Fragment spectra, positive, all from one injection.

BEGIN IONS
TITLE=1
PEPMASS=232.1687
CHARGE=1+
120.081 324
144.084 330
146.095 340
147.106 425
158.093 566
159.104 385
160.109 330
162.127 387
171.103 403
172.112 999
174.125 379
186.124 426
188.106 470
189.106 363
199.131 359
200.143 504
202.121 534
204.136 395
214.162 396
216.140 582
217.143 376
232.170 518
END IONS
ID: The ion is C15H22NO+. Some main peaks are unassigned, so the spectrum may be mixed. Retention time: 1.0 min.

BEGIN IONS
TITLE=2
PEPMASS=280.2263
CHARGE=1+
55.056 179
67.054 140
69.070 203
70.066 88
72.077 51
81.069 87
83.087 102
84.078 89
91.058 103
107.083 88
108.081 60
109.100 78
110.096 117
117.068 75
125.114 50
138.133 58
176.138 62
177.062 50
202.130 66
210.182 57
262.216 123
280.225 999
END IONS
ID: Tentative composition C17H30NO2+. Retention time: 1.0 min.

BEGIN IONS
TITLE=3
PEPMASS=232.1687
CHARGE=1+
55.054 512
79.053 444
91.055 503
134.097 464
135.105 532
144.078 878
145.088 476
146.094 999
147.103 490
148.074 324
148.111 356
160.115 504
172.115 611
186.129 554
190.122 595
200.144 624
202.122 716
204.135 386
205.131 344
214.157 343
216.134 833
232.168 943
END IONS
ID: Tentative composition C15H22NO+. Retention time: 1.0 min.

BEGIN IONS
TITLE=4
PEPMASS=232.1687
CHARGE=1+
93.071 311 C7H9+ (loss of C8H13NO)
118.063 279
121.088 314
132.079 262 C9H10N+ (loss of C6H12O)
134.095 598 C9H12N+ (loss of C6H10O)
146.094 512
147.102 311
148.113 270 C10H14N+ (loss of C5H8O)
158.096 496 C11H12N+ (loss of C4H10O)
160.111 289 C11H14N+ (loss of C4H8O)
170.097 493 C12H12N+ (loss of C3H10O)
172.110 999
173.119 341
174.127 384 C12H16N+ (loss of C3H6O)
175.099 369
175.128 287
186.129 549 C13H16N+ (loss of C2H6O)
190.123 586 C12H16NO+ (loss of C3H6)
200.140 556
202.121 796 C13H16NO+ (loss of C2H6)
204.141 282
216.141 448
END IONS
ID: Ion C15H22NO+, likely [M+H]+ of C15H21NO; structure open. Confidence 0.84. Retention time: 1.0 min.

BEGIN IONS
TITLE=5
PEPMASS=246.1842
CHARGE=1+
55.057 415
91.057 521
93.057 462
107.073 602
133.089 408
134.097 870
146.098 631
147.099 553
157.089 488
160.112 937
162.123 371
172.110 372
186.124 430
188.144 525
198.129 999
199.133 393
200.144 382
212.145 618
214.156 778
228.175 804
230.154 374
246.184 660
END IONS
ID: The ion is C16H24NO+. Retention time: 1.1 min.

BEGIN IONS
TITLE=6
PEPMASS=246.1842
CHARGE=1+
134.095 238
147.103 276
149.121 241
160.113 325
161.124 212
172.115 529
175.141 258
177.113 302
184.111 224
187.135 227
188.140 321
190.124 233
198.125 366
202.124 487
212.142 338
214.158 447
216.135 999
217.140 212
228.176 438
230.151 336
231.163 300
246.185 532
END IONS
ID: Ion C16H24NO+, likely [M+H]+ of C16H23NO; structure open. Some main peaks are unassigned, so the spectrum may be mixed. Retention time: 1.1 min.

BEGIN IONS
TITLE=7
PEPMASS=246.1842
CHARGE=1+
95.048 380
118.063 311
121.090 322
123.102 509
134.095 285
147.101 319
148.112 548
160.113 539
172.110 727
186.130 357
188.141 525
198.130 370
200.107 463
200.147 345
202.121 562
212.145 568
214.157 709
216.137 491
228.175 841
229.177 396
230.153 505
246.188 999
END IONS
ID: Mass differences fit H2O to 228.175, CH4O to 214.157. Small ions: 160.113 C11H14N+. Retention time: 1.1 min.

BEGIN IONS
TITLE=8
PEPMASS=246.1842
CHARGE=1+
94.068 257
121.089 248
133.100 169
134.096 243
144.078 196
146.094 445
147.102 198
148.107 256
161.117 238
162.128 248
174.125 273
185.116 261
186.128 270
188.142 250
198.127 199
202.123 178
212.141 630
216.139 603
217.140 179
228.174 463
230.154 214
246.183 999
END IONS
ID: Ion C16H24NO+, likely [M+H]+ of C16H23NO; structure open. Retention time: 1.1 min.

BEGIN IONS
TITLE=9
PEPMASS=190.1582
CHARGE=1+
55.054 136 C4H7+ (loss of C9H13N)
58.065 151 C3H8N+ (loss of C10H12)
92.053 127
106.068 92
107.073 339
120.083 410
121.087 372
122.091 212
131.074 275
132.080 239 C9H10N+ (loss of C4H10)
134.098 265
144.079 89
145.089 132
146.097 999 C10H12N+ (loss of C3H8)
148.108 118
149.081 86
149.109 122
160.112 379 C11H14N+ (loss of C2H6)
162.097 104
163.122 113
174.127 375 C12H16N+ (loss of CH4)
175.124 164
END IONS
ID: Ion C13H20N+, likely [M+H]+ of C13H19N; structure open. Confidence 0.84. Retention time: 1.1 min.

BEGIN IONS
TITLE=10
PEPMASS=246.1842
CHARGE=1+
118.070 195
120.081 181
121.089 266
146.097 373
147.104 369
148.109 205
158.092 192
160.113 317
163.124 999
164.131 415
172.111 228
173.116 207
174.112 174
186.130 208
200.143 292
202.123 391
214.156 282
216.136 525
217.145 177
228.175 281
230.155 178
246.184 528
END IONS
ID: Ion C16H24NO+, likely [M+H]+ of C16H23NO; structure open. Retention time: 1.1 min.

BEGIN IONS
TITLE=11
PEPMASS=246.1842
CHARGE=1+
55.054 190 C4H7+ (loss of C12H17NO)
118.069 183
148.111 152 C10H14N+ (loss of C6H10O)
158.098 247
159.105 157
160.109 348
161.112 224
162.127 221 C11H16N+ (loss of C5H8O)
171.100 256
172.110 428
174.126 303 C12H16N+ (loss of C4H8O)
185.120 158
186.128 999 C13H16N+ (loss of C3H8O)
187.132 165
188.139 416
198.130 184
200.144 799 C14H18N+ (loss of C2H6O)
202.157 170 C14H20N+ (loss of C2H4O)
214.158 182 C15H20N+ (loss of CH4O)
216.139 398 C14H18NO+ (loss of C2H6)
228.176 155 C16H22N+ (loss of H2O)
230.162 153
END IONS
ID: Ion C16H24NO+, likely [M+H]+ of C16H23NO; structure open. Confidence 0.80. Retention time: 1.2 min.

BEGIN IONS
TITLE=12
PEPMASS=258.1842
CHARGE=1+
134.098 376
144.082 364 C10H10N+ (loss of C7H14O)
145.089 375
146.094 688
160.075 546 C10H10NO+ (loss of C7H14)
170.092 445
172.112 413 C12H14N+ (loss of C5H10O)
184.109 559
187.127 402
198.127 635 C14H16N+ (loss of C3H8O)
200.107 423 C13H14NO+ (loss of C4H10)
200.143 373 C14H18N+ (loss of C3H6O)
202.123 557 C13H16NO+ (loss of C4H8)
212.142 440 C15H18N+ (loss of C2H6O)
216.136 389 C14H18NO+ (loss of C3H6)
226.160 362 C16H20N+ (loss of CH4O)
228.135 468
230.153 461 C15H20NO+ (loss of C2H4)
240.176 682 C17H22N+ (loss of H2O)
242.190 400
243.161 487
258.184 999 precursor
END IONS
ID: Tentative composition C17H24NO+. Confidence 0.67. Retention time: 1.2 min.
Possible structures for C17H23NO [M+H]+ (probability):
  9-butyl-2,3,5,6,7,8-hexahydro-1H-acridin-4-one, CCCCc1c2c(nc3c1CCCC3=O)CCCC2 (0.19)
  5,5,8,8-tetramethyl-2,3,6,7-tetrahydro-1H-acridin-4-one, CC1(C)CCC(C)(C)c2nc3c(cc21)CCCC3=O (0.06)
  CC1(C)CCN2CCC(C)(C)c3cc(C=O)cc1c32 (0.05)
  none of these (0.70)

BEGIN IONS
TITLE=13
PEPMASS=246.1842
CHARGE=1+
56.049 298 C3H6N+ (loss of C13H18O)
79.053 298 C6H7+ (loss of C10H17NO)
107.073 318
120.082 397 C8H10N+ (loss of C8H14O)
121.088 427
132.081 409 C9H10N+ (loss of C7H14O)
133.089 577
134.096 470 C9H12N+ (loss of C7H12O)
143.073 354
144.079 454
145.088 597
146.098 999
147.101 356
158.096 590 C11H12N+ (loss of C5H12O)
160.112 607 C11H14N+ (loss of C5H10O)
161.120 608
174.127 643 C12H16N+ (loss of C4H8O)
176.109 342
186.131 286
200.142 945 C14H18N+ (loss of C2H6O)
204.137 351 C13H18NO+ (loss of C3H6)
246.185 325 precursor
END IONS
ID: Tentative composition C16H24NO+. Confidence 0.63. Retention time: 1.2 min.

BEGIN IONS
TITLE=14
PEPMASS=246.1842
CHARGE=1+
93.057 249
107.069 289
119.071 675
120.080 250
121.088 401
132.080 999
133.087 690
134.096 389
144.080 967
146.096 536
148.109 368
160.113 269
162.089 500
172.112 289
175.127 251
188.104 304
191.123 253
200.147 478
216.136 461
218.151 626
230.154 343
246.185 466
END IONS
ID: Tentative composition C16H24NO+. Some main peaks are unassigned, so the spectrum may be mixed. Retention time: 1.3 min.

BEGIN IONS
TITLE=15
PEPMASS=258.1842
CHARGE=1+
91.053 295 C7H7+ (loss of C10H17NO)
93.070 523 C7H9+ (loss of C10H15NO)
134.096 342 C9H12N+ (loss of C8H12O)
144.081 274 C10H10N+ (loss of C7H14O)
146.098 443
158.095 441
159.102 277
172.110 340 C12H14N+ (loss of C5H10O)
175.124 310
185.118 285
186.125 466
188.144 278 C13H18N+ (loss of C4H6O)
198.130 253
200.108 323 C13H14NO+ (loss of C4H10)
200.145 327 C14H18N+ (loss of C3H6O)
214.159 327 C15H20N+ (loss of C2H4O)
216.139 341 C14H18NO+ (loss of C3H6)
230.151 388
240.174 478 C17H22N+ (loss of H2O)
242.154 331 C16H20NO+ (loss of CH4)
242.188 568
258.186 999 precursor
END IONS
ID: Tentative composition C17H24NO+. Confidence 0.82. Retention time: 1.3 min.
Possible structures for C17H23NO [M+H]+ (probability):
  9-butyl-2,3,5,6,7,8-hexahydro-1H-acridin-4-one, CCCCc1c2c(nc3c1CCCC3=O)CCCC2 (0.10)
  none of these (0.90)

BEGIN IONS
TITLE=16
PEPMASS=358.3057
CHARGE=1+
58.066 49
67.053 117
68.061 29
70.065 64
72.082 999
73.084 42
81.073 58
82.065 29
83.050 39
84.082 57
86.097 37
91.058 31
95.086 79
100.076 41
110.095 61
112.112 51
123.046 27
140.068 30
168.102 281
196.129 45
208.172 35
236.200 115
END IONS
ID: Small ions: 112.112 C7H14N+, 95.086 C7H11+, 84.082 C5H10N+, 72.082 C4H10N+, 70.065 C4H8N+. Tentative formulas, best first: C19H40N3O3+ (score 0.30, explains 68%). Retention time: 1.3 min.

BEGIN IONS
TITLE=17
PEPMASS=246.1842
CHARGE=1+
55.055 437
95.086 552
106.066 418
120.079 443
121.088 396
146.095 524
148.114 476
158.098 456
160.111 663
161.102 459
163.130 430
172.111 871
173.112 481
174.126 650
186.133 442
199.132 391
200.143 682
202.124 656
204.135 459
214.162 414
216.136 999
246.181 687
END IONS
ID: Mass differences fit C2H6O to 200.143. Small ions: 95.086 C7H11+, 55.055 C4H7+. Retention time: 1.3 min.

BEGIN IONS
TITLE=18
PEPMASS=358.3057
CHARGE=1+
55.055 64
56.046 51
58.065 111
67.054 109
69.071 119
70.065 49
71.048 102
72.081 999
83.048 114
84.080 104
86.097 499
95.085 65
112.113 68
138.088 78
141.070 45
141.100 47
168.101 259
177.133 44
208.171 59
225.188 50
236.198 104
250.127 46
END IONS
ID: Small ions: 112.113 C7H14N+, 86.097 C5H12N+, 84.080 C5H10N+, 72.081 C4H10N+, 69.071 C5H9+, 67.054 C5H7+, 58.065 C3H8N+, 55.055 C4H7+. Tentative formulas, best first: C19H40N3O3+ (score 0.31, explains 84%). Retention time: 1.3 min.

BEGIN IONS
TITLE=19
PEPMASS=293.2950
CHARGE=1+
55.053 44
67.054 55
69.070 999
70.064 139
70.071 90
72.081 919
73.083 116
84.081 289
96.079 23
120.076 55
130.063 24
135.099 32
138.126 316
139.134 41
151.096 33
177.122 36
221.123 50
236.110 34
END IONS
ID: Tentative formulas, best first: C19H37N2+ (score 0.59, explains 65%). Top candidate: [M+H]+ of C19H36N2. Under C19H37N2+: peaks explained: 138.126 C9H16N+, 84.081 C5H10N+, 72.081 C4H10N+, 70.064 C4H8N+, 69.070 C5H9+, 67.054 C5H7+, 55.053 C4H7+. Retention time: 1.3 min.

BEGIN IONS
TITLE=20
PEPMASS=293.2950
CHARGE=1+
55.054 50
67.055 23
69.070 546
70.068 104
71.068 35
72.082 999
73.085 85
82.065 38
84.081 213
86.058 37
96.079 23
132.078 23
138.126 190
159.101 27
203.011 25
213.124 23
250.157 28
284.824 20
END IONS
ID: Tentative formulas, best first: C19H37N2+ (score 0.58, explains 60%). Under C19H37N2+: main product ions: 138.126 C9H16N+, 84.081 C5H10N+, 72.082 C4H10N+, 69.070 C5H9+, 55.054 C4H7+. Retention time: 1.3 min.

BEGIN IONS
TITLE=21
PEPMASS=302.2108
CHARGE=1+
55.054 534 C4H7+
56.047 142
67.053 373 C5H7+
79.053 286 C6H7+
81.070 170 C6H9+
82.065 264 C5H8N+
83.073 190
84.078 183
91.054 300 C7H7+
93.068 335 C7H9+
95.083 209
96.078 309
97.091 415
105.069 251 C8H9+ (loss of C11H19NO2)
107.085 156 C8H11+ (loss of C11H17NO2)
117.067 295
124.112 204 C8H14N+ (loss of C11H14O2)
138.128 472 C9H16N+ (loss of C10H12O2)
140.141 148
149.093 303
190.091 190
302.210 999 precursor
END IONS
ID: Tentative composition C19H28NO2+. Confidence 0.53. Retention time: 1.4 min.
Possible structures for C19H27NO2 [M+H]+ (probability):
  CC12CCC3C(CCC4CC=CCC43C)C1CC(=NO)C2=O (0.15)
  none of these (0.85)

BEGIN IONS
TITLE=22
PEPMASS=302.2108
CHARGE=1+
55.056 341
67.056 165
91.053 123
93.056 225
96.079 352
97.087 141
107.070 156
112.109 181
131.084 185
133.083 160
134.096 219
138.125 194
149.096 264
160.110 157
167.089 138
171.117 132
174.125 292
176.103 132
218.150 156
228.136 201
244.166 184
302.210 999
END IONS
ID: Small ions: 171.117 C13H15+. Retention time: 1.4 min.

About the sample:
Study organism: Marine sponges, algae and tunicates
Study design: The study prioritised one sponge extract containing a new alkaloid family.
Method: UPLC-QTOF MS/MS, Agilent 6545
Extract: n-BuOH partition of EtOH extract
Material: marine sponge n-BuOH extract
Study: Marine Specimens Lab
